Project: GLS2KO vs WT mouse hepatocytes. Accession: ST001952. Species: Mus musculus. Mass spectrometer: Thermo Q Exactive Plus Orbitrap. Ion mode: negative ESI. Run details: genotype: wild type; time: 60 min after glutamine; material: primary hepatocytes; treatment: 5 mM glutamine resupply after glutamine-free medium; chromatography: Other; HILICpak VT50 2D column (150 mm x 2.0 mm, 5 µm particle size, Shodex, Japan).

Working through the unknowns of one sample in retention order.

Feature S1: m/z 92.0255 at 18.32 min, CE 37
92.026 / 32.54 [C4H2N3- (precursor)]
85.087 / 5.73
84.534 / 7.33
80.424 / 6.71
74.721 / 7.68
65.015 / 100.00 [C3HN2- (loss of HCN)]
Annotation: Best ion formula, uncertain: C4H2N3-. Possibly formed in the source. Confidence 0.87.

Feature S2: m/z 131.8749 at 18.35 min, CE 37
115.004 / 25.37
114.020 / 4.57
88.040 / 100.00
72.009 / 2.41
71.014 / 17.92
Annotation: Unknown. The spectrum may be mixed.

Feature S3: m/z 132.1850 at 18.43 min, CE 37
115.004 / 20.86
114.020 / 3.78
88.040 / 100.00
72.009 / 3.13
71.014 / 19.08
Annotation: No annotation. The spectrum may be mixed.

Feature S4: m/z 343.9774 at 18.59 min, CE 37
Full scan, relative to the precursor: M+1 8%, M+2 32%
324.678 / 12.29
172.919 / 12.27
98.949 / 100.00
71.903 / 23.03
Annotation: Likely inorganic or metal-containing ion. Confidence 0.65.

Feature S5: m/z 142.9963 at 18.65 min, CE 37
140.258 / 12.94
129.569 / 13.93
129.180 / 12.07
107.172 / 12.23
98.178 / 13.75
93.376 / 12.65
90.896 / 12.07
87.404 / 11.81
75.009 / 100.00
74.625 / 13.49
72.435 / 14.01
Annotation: Best ion formula, uncertain: C3H4NaO5-. This ion alone may not settle the call. Much of the strong signal is not assigned to this ion.

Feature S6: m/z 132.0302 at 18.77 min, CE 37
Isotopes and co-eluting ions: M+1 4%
132.031 / 23.39 [C4H6NO4- (precursor)]
115.004 / 27.54 [C4H3O4- (loss of NH3)]
88.040 / 100.00 [C3H6NO2- (loss of CO2)]
71.023 / 6.76
71.019 / 22.29
71.014 / 19.04 [C3H3O2- (loss of CH3NO2)]
67.924 / 3.25
Annotation: Likely Aspartic acid, NC(CC(=O)O)C(=O)O (C4H7NO4, [M-H]-). Confidence 0.86.
Candidates for C4H7NO4 [M-H]-, with the chance of each: Aspartic acid, NC(CC(=O)O)C(=O)O (0.86) | other (0.14)

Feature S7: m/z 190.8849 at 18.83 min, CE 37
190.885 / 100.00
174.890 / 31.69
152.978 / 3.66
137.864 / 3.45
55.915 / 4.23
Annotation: Likely inorganic or metal-containing ion. Confidence 0.65.

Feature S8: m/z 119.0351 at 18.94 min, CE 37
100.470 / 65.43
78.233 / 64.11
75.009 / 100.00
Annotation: Composition C4H7O4-; not identified further. This scan alone may not settle the call. Much of the strong signal is not assigned to this ion.

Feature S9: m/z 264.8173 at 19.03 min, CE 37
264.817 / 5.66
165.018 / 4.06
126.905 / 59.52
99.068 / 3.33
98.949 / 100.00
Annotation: Likely inorganic or metal-containing ion. Confidence 0.65.

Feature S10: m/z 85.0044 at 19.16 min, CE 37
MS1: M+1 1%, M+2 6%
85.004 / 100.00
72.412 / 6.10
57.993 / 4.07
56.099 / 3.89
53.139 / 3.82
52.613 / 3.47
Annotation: Composition C2HN2O2-; not identified further. This scan alone may not settle the call.

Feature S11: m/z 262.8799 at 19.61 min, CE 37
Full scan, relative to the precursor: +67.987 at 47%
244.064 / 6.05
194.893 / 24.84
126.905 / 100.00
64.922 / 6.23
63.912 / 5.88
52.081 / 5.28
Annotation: Likely inorganic or metal-containing ion. Confidence 0.65.

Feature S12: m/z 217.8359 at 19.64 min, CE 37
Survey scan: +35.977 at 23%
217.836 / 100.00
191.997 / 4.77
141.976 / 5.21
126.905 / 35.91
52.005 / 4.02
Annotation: Likely inorganic or metal-containing ion. Confidence 0.65.

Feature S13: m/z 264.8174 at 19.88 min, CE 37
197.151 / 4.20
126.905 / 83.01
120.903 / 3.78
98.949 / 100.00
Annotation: Likely inorganic or metal-containing ion. Confidence 0.65.

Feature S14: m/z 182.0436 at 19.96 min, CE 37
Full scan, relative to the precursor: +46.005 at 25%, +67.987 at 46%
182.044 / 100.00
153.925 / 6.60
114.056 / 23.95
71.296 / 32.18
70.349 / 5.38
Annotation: Composition C6H9NNaO4-; not identified further. This ion alone may not settle the call.

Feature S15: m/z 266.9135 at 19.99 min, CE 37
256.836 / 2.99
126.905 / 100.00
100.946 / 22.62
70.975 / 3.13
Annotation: Likely inorganic or metal-containing ion. Confidence 0.65.

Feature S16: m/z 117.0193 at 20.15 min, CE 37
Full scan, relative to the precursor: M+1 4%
117.020 / 16.94 [C4H5O4- (precursor)]
103.107 / 2.11
99.009 / 5.02 [C4H3O3- (loss of H2O)]
86.074 / 2.34
73.030 / 100.00 [C3H5O2- (loss of CO2)]
60.968 / 2.04
Annotation: Likely Succinic acid, O=C(O)CCC(=O)O (C4H6O4, [M-H]-). Confidence 0.88.
Candidates for C4H6O4 [M-H]-, with the chance of each: Succinic acid, O=C(O)CCC(=O)O (0.88) | other (0.12)

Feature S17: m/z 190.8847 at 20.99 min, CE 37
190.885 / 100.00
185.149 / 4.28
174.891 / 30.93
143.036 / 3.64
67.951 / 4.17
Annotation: Likely inorganic or metal-containing ion. Confidence 0.65.

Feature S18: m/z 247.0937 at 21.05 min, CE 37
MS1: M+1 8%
211.074 / 7.46
185.093 / 10.13 [C8H13N2O3- (loss of CH2O3)]
185.057 / 67.82 [C7H9N2O4- (loss of C2H6O2)]
171.120 / 7.32
165.901 / 8.91
163.053 / 7.13
141.067 / 41.36 [C6H9N2O2- (loss of C3H6O4)]
136.896 / 7.48
128.035 / 100.00 [C5H6NO3- (loss of C4H9NO3)]
126.905 / 31.49
118.051 / 17.64 [C4H8NO3- (loss of C5H7NO3)]
74.025 / 14.81 [C2H4NO2- (loss of C7H11NO4)]
Annotation: [M-H]- of C9H16N2O6; a weak lead is gamma-glutamylthreonine, CC(O)C(NC(=O)CCC(N)C(=O)O)C(=O)O or something close to it. Confidence 0.51.
Candidates for C9H16N2O6 [M-H]-, with the chance of each: gamma-glutamylthreonine, CC(O)C(NC(=O)CCC(N)C(=O)O)C(=O)O (0.42) | Glu-Thr, CC(O)C(NC(=O)C(N)CCC(=O)O)C(=O)O (0.05) | other (0.53)

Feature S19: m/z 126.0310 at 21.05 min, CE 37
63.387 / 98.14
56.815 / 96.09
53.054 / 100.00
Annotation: Composition C4H4N3O2-; not identified further. This scan alone may not settle the call. Much of the strong signal is not assigned to this ion. The spectrum may be mixed.

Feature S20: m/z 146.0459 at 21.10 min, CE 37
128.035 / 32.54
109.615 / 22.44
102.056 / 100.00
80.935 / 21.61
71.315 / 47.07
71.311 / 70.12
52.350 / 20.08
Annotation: Likely formula C5H9NO4 ([M-H]-, ion C5H8NO4-). Much of the strong signal is not assigned to this ion.

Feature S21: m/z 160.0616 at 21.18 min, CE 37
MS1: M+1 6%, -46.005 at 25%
127.798 / 6.10
87.462 / 6.95
85.030 / 6.96 [C4H5O2- (loss of C2H5NO2)]
74.025 / 33.84 [C2H4NO2- (loss of C4H6O2)]
60.597 / 6.05
59.014 / 100.00 [C2H3O2- (loss of C4H7NO2)]
50.778 / 4.94
Annotation: Composition C6H10NO4-; not identified further. Confidence 1.00.

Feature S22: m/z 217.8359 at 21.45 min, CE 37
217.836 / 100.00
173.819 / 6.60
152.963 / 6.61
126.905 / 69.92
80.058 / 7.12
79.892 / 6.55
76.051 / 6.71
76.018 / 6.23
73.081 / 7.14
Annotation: Likely inorganic or metal-containing ion. Confidence 0.65.

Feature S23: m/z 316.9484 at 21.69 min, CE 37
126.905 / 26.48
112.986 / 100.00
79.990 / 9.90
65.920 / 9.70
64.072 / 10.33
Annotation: Likely inorganic or metal-containing ion. Confidence 0.65. The spectrum may be mixed.

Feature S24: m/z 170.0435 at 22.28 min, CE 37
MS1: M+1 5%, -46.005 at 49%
148.811 / 5.02
109.118 / 6.93
102.056 / 100.00 [C4H8NO2- (loss of CHNaO2)]
72.413 / 13.17
50.381 / 5.41
50.106 / 5.00
Annotation: Best ion formula, uncertain: C5H9NNaO4-. This ion alone may not settle the call. Confidence 0.87.

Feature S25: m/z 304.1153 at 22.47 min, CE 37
304.113 / 18.18 [C11H18N3O7- (precursor)]
260.088 / 20.17
242.079 / 100.00 [C9H12N3O5- (loss of C2H6O2)]
167.046 / 28.34 [C7H7N2O3- (loss of C4H11NO4)]
141.068 / 20.63 [C6H9N2O2- (loss of C5H9NO5)]
131.046 / 19.70 [C4H7N2O3- (loss of C7H11NO4)]
128.035 / 19.40 [C5H6NO3- (loss of C6H12N2O4)]
119.017 / 16.06
105.130 / 15.54
79.942 / 14.48
76.111 / 17.04
Annotation: [M-H]- of C11H19N3O7; a weak lead is Glu-Thr-Gly, CC(O)C(NC(=O)C(N)CCC(=O)O)C(=O)NCC(=O)O or something close to it. Confidence 0.50.
Candidates for C11H19N3O7 [M-H]-, with the chance of each: Glu-Thr-Gly, CC(O)C(NC(=O)C(N)CCC(=O)O)C(=O)NCC(=O)O (0.42) | Glu-Gly-Thr, CC(O)C(NC(=O)CNC(=O)C(N)CCC(=O)O)C(=O)O (0.13) | other (0.45)

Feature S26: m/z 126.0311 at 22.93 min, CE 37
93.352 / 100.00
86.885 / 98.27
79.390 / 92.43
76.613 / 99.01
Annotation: Best ion formula, uncertain: C4H4N3O2-. This ion alone may not settle the call. Much of the strong signal is not assigned to this ion. The spectrum may be mixed.

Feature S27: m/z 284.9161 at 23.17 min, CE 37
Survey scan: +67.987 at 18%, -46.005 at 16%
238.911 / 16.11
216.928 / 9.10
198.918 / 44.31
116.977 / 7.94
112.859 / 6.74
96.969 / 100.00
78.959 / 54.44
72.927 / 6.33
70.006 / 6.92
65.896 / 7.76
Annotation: Likely inorganic or metal-containing ion. Confidence 0.80.

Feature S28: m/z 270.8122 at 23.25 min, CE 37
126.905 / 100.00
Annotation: Likely inorganic or metal-containing ion. Confidence 0.65.

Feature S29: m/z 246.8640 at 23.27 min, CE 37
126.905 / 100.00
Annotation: Likely inorganic or metal-containing ion. Confidence 0.65.
